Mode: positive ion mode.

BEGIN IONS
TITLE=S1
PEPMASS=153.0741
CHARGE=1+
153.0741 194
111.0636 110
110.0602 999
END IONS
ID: Likely Acetaminophen, CC(=O)Nc1ccc(O)cc1 (C8H9NO2, [M+H]+). Likely class: Phenols. The selected precursor is its M+1 isotope peak. Estimated probability 0.88. Retention 0.8 min.

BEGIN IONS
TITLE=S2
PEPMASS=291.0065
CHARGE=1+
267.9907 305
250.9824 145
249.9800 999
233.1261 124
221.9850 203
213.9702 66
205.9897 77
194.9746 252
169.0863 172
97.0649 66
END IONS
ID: Likely inorganic or metal-containing ion. Estimated probability 0.80. Retention 2.5 min.

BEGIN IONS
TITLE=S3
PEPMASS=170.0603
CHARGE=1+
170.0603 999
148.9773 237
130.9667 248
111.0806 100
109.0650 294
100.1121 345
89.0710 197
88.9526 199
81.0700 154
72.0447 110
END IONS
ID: Tentative composition C11H8NO+. The call may need more than this one scan. Some main peaks are unassigned, so the spectrum may be mixed. Retention 3.0 min.

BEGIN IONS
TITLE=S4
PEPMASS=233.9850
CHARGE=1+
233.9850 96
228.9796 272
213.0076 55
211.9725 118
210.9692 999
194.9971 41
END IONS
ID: Likely inorganic or metal-containing ion. Estimated probability 0.80. Retention 3.0 min.

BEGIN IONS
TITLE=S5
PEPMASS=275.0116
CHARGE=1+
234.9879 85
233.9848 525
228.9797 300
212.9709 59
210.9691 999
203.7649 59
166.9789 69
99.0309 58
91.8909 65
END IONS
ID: Likely inorganic or metal-containing ion. Estimated probability 0.80. Retention 3.0 min.

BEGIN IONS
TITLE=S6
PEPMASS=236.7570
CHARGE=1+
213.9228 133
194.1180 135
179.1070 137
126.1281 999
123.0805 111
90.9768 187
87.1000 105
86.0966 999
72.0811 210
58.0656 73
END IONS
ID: No annotation. Retention 3.2 min.
